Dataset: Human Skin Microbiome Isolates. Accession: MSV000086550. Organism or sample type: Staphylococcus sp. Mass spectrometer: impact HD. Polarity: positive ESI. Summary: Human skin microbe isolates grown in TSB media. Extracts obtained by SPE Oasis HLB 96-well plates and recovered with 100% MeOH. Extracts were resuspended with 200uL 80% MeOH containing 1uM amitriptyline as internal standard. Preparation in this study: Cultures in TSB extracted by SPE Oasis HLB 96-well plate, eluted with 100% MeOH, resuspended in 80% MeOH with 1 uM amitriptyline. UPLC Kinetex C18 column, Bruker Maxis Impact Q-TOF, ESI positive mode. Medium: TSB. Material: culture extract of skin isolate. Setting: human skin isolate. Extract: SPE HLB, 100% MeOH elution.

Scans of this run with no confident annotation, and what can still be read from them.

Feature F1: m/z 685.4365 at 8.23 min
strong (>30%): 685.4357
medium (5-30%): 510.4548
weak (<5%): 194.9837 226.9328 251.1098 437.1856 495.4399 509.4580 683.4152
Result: Composition C42H63NaO4P+; not identified further. This ion alone may not settle the call.

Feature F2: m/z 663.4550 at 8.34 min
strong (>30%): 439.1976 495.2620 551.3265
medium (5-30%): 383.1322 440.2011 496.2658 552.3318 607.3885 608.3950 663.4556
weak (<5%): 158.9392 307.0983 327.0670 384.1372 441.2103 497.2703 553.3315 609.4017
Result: Composition C42H64O4P+; not identified further. This scan alone may not settle the call.

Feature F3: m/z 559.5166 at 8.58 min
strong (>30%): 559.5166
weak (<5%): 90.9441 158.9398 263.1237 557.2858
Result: Reads as inorganic or metal-containing ion. This scan alone may not settle the call.

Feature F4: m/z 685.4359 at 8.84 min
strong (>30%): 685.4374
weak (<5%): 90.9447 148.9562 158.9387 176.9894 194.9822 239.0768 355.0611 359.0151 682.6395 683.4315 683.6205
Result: Best ion formula, uncertain: C42H63NaO4P+. This ion alone may not settle the call.

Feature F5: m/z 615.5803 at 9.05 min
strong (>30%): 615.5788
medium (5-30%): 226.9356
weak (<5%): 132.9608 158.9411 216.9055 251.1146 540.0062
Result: Reads as inorganic or metal-containing ion.

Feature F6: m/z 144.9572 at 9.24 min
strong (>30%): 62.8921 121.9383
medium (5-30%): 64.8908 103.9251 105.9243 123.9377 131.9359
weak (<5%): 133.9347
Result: Reads as inorganic or metal-containing ion.

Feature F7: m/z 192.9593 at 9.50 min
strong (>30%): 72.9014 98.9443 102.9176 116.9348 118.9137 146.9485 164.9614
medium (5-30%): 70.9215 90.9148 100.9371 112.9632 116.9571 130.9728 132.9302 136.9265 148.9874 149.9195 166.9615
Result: Reads as inorganic or metal-containing ion.

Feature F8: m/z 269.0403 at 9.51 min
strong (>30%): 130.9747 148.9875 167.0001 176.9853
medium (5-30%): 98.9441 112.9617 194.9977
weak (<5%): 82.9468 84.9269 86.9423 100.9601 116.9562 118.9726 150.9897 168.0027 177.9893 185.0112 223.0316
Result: Reads as inorganic or metal-containing ion.

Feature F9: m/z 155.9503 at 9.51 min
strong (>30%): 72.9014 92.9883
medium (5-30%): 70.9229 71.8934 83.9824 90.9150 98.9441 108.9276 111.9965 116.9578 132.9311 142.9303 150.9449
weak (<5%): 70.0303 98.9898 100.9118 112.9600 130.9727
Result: Reads as inorganic or metal-containing ion.

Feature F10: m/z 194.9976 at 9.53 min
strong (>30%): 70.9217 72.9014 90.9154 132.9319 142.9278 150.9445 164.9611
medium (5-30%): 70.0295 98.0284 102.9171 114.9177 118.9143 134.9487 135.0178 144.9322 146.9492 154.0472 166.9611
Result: Reads as inorganic or metal-containing ion.

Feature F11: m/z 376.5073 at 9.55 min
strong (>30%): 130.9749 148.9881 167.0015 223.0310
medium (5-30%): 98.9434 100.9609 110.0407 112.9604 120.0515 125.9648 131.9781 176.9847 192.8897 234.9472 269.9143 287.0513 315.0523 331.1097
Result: Reads as inorganic or metal-containing ion. This scan alone may not settle the call.

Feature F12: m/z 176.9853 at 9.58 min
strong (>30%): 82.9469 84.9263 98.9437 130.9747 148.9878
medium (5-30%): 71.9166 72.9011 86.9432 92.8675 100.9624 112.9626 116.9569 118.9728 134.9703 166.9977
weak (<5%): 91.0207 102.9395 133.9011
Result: Reads as inorganic or metal-containing ion.

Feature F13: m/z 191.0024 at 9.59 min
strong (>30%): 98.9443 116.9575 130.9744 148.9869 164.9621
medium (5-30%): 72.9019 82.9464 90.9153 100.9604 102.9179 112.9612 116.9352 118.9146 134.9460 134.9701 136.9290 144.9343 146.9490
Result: Reads as inorganic or metal-containing ion.

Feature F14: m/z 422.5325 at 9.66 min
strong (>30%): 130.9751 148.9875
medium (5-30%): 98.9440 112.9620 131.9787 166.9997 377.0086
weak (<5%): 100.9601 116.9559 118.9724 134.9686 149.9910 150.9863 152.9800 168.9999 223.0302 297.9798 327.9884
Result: Reads as inorganic or metal-containing ion.

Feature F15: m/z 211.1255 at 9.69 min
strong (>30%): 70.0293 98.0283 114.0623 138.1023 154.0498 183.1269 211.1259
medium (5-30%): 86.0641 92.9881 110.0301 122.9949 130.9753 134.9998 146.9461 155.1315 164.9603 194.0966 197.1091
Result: Unknown.

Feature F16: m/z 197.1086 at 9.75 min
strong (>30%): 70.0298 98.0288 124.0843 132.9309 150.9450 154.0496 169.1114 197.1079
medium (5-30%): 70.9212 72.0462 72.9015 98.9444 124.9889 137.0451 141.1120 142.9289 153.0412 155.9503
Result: Reads as inorganic or metal-containing ion. This scan alone may not settle the call.

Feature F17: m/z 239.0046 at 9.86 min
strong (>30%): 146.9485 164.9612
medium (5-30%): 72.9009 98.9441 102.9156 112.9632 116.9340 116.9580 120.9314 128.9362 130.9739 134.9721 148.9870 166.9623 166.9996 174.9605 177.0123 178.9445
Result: Reads as inorganic or metal-containing ion. This scan alone may not settle the call.
